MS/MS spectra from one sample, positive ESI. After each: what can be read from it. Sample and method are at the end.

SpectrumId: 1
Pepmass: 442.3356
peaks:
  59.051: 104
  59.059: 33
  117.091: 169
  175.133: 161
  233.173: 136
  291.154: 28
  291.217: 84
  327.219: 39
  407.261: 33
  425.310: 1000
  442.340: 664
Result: Mass differences fit NH3 to 425.310. [M+NH4]+ of C21H44O8; probably PPG (7), CC(O)COC(C)COC(C)COC(C)COC(C)COC(C)COC(C)CO or a near isomer. (p = 0.78). Retention time: 31 s.
Structure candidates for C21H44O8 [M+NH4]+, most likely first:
- PPG (7), CC(O)COC(C)COC(C)COC(C)COC(C)COC(C)COC(C)CO (0.41)
- CC(O)COCC(C)OCC(C)OCC(C)OCC(C)OCC(C)OCC(C)O (0.07)
- OCCCOCCCOCCCOCCCOCCCOCCCOCCCO (0.06)
- something else (0.46)

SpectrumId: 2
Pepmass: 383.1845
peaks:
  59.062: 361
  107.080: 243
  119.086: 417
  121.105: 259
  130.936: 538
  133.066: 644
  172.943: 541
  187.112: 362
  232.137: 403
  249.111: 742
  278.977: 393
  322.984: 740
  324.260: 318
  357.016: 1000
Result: The ion is C23H27O5+. This ion alone may not settle the call. Retention time: 62 s.

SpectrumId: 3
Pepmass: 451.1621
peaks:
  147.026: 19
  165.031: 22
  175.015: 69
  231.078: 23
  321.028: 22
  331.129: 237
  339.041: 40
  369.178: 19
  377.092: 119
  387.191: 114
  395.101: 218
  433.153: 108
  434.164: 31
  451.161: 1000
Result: Mass differences fit H2O to 433.153, C4H8 to 395.101. Tentative formulas, best first: C21H28N2O7P+ 0.49. Retention time: 51 s.

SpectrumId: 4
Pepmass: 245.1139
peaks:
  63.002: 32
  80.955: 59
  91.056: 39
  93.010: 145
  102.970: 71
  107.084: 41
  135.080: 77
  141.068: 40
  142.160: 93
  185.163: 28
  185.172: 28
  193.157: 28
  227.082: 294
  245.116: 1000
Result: Unassigned. Retention time: 29 s.

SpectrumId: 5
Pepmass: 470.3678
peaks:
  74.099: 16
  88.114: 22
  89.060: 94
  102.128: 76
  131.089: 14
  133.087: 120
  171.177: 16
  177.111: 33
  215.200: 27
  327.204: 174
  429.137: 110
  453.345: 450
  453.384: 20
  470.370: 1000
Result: Assigned ions: 453.345 C23H49O8+, 327.204 C14H31O8+, 133.087 C6H13O3+. Ion C23H52NO8+, likely [M+NH4]+ of C23H48O8; structure open. (p = 0.72). Retention time: 54 s.
Structure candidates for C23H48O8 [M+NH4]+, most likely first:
- CCCCCCCCCOCCOCCOCCOCCOCCOCCOCCO (0.38)
- something else (0.62)

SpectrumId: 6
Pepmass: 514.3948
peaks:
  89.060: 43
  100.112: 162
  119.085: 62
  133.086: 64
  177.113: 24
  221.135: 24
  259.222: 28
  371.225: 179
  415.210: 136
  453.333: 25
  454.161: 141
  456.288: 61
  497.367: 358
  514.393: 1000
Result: Mass differences fit NH3 to 497.367. Fragments: 497.367 C25H53O9+, 371.225 C16H35O9+. Best ion formula, uncertain: C25H56NO9+. (p = 0.81). Retention time: 55 s.

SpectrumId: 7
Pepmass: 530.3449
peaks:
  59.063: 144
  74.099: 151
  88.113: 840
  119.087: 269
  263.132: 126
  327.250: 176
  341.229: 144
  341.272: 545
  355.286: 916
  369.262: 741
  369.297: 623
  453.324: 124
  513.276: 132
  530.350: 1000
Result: Fragments with one fitting formula: 119.087 C9H11+, 88.113 C5H14N+. Retention time: 66 s.

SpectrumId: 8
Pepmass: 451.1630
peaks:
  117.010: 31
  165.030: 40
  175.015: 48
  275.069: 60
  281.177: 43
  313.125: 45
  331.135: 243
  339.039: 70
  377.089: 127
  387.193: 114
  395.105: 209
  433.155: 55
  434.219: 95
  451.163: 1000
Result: Mass differences fit H2O to 433.155. Retention time: 30 s.

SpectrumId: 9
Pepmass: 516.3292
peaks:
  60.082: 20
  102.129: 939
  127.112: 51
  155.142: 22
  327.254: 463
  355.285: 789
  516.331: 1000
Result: Fragments with one fitting formula: 102.129 C6H16N+. Tentative formulas, best first: C30H46NO6+ 0.34. Retention time: 37 s.

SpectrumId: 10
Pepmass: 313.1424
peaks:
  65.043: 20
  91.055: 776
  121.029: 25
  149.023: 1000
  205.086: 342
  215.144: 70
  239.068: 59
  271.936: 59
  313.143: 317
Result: [M+H]+ of C19H20O4; probably Benzyl butyl phthalate, CCCCOC(=O)c1ccccc1C(=O)OCc1ccccc1 or a near isomer. Class: Benzene and substituted derivatives. (p = 0.81). Retention time: 64 s.
Structure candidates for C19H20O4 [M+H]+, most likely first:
- Benzyl butyl phthalate, CCCCOC(=O)c1ccccc1C(=O)OCc1ccccc1 (0.45)
- something else (0.55)

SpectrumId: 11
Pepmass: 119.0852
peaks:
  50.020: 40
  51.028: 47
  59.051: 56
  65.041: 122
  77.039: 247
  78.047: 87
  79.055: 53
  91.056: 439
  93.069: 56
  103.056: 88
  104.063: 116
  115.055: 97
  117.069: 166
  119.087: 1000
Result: Mass differences fit C3H6 to 77.039. The ion is C9H11+. A better scan would help confirm this. Retention time: 38 s.

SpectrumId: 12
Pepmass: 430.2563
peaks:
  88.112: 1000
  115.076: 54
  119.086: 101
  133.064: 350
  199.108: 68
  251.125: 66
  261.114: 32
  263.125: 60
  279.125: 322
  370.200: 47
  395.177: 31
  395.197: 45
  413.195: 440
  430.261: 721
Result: Fragments with one fitting formula: 119.086 C9H11+, 88.112 C5H14N+. Retention time: 60 s.

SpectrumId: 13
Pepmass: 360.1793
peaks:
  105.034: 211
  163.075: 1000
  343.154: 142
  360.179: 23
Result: Mass differences fit NH3 to 343.154. Assigned ions: 343.154 C20H23O5+, 163.075 C10H11O2+, 105.034 C7H5O+. [M+NH4]+ of C20H22O5; a weak lead is Di(propylene glycol) dibenzoate, CC(COCC(C)OC(=O)c1ccccc1)OC(=O)c1ccccc1 or something close to it. (p = 0.58). Retention time: 57 s.
Structure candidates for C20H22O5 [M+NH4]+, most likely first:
- Di(propylene glycol) dibenzoate, CC(COCC(C)OC(=O)c1ccccc1)OC(=O)c1ccccc1 (0.40)
- 3-(3-benzoyloxypropoxy)propyl benzoate, O=C(OCCCOCCCOC(=O)c1ccccc1)c1ccccc1 (0.08)
- 2-(2-benzoyloxypropoxy)propyl benzoate, CC(COC(=O)c1ccccc1)OCC(C)OC(=O)c1ccccc1 (0.04)
- 2-(1-benzoyloxypropan-2-yloxy)propyl benzoate, CC(COC(=O)c1ccccc1)OC(C)COC(=O)c1ccccc1 (0.03)
- something else (0.45)

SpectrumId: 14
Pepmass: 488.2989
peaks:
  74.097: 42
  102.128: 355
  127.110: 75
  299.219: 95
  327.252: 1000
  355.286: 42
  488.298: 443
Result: Fragments with one fitting formula: 102.128 C6H16N+. Tentative formulas, best first: C28H42NO6+ 0.45. Retention time: 32 s.

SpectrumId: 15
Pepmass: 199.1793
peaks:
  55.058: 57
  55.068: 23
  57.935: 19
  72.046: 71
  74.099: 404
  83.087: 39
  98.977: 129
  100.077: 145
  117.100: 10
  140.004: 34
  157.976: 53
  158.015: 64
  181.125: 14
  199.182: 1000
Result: The ion is C11H23N2O+. A better scan would help confirm this. Retention time: 36 s.

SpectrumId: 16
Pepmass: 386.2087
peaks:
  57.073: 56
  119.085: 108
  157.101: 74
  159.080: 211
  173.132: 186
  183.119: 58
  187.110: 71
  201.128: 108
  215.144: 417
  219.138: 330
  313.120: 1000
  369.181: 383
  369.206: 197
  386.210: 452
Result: Mass differences fit NH3 to 369.181. Fragments with one fitting formula: 157.101 C12H13+. Tentative formulas, best first: C18H32N3O4S+ 0.42; C21H28N3O4+ 0.30. Retention time: 67 s.

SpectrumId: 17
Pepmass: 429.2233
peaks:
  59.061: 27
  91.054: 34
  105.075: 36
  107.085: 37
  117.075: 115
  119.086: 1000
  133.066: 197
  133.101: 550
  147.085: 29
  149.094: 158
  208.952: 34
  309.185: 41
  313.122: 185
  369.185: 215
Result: Fragments with one fitting formula: 133.101 C10H13+, 119.086 C9H11+. Retention time: 49 s.

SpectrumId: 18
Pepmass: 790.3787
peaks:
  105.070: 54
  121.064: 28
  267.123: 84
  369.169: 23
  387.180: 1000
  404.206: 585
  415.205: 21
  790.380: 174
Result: Best ion formula, uncertain: C44H56NO12+. This ion alone may not settle the call. (p = 0.79). Retention time: 34 s.

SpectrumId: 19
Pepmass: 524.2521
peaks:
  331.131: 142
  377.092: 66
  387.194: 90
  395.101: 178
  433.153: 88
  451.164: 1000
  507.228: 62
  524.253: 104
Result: Unassigned. Retention time: 52 s.

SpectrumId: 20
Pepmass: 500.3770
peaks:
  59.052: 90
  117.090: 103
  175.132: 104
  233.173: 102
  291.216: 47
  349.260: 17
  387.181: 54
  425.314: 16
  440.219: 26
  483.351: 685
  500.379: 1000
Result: Mass differences fit NH3 to 483.351. Main product ions: 483.351 C24H51O9+, 175.132 C9H19O3+, 117.090 C6H13O2+. [M+NH4]+ of C24H50O9; a weak lead is PPG (8), CC(O)COC(C)COC(C)COC(C)COC(C)COC(C)COC(C)COC(C)CO or something close to it. Class: Organooxygen compounds. (p = 0.67). Retention time: 33 s.
Structure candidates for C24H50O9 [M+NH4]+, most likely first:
- PPG (8), CC(O)COC(C)COC(C)COC(C)COC(C)COC(C)COC(C)COC(C)CO (0.19)
- CC(O)COC(C)COC(C)COC(C)COCC(C)OCC(C)OCC(C)OCC(C)O (0.07)
- OCCCOCCCOCCCOCCCOCCCOCCCOCCCOCCCO (0.06)
- something else (0.68)

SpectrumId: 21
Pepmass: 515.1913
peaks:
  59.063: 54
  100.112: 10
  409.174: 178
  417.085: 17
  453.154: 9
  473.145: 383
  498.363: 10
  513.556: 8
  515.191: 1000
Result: Mass differences fit C3H6 to 473.145. Best ion formula, uncertain: C22H38NaO8P2+. This ion alone may not settle the call. (p = 0.58). Retention time: 55 s.

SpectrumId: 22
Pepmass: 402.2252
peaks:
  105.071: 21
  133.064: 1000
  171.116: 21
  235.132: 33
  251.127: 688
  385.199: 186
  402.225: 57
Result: Mass differences fit NH3 to 385.199. Best ion formula, uncertain: C23H32NO5+. (p = 0.67). Retention time: 57 s.

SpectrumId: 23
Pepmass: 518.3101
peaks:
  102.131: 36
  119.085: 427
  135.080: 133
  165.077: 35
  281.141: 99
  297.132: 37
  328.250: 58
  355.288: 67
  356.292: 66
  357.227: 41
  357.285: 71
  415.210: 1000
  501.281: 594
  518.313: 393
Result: Mass differences fit NH3 to 501.281. Tentative formulas, best first: C29H44NO7+ 0.71. If right, neutral C29H40O7, [M+NH4]+. Assuming C29H44NO7+: fragments: 501.281 C29H41O7+, 415.210 C24H31O6+, 119.085 C9H11+. Retention time: 50 s.

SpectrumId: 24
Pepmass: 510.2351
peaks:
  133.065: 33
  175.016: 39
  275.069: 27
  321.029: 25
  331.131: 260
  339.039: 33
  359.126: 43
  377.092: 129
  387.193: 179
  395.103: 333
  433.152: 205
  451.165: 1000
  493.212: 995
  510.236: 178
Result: Mass differences fit NH3 to 493.212, C3H9N to 451.165. Ion C22H42NO8P2+, likely [M+NH4]+ of C22H38O8P2; structure open. A better scan would help confirm this. (p = 0.78). Retention time: 49 s.

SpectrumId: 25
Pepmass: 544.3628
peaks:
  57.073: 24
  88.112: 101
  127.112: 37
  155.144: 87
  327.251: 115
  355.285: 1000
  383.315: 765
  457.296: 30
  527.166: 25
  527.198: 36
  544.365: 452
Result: Fragments with one fitting formula: 155.144 C10H19O+, 88.112 C5H14N+. Tentative formulas, best first: C32H50NO6+ 0.55. Retention time: 66 s.

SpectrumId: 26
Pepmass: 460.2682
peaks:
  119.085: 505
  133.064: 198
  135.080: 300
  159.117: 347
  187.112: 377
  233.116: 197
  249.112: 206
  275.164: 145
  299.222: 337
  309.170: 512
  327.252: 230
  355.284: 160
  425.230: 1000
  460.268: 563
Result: Mass differences fit H2O + NH3 to 425.230. Fragments: 425.230 C26H33O5+, 309.170 C17H25O5+, 187.112 C13H15O+, 119.085 C9H11+. Ion C26H38NO6+, likely [M+NH4]+ of C26H34O6; structure open. (p = 0.90). Retention time: 62 s.

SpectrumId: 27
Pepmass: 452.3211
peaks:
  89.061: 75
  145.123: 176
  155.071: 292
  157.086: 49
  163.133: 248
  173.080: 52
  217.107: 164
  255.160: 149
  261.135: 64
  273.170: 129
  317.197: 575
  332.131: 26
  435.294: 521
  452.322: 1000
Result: Mass differences fit NH3 to 435.294. Assigned ions: 435.294 C22H43O8+, 155.071 C8H11O3+. The ion is C22H46NO8+. (p = 0.98). Retention time: 51 s.

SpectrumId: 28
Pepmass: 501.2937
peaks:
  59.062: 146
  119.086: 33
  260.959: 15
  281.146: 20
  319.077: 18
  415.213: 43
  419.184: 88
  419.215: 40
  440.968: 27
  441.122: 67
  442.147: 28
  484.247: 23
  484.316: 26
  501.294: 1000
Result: The ion is C28H41N2O6+. This ion alone may not settle the call. Retention time: 61 s.

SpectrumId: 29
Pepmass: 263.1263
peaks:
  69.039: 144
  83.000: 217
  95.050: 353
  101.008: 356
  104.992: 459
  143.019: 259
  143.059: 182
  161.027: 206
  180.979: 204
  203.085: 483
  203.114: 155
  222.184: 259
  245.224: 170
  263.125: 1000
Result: Best ion formula, uncertain: C15H19O4+. The call may need more than this one scan. Much of the strong signal is not assigned to this ion. Retention time: 64 s.

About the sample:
Sample origin: Homo sapiens
Clinical group: retinal detachment
Material: vitreous body
Method: positive mode
Title: Metabolomics Workbench ST000699 - GNPS - Human vitreous amino acid & lipid analysis
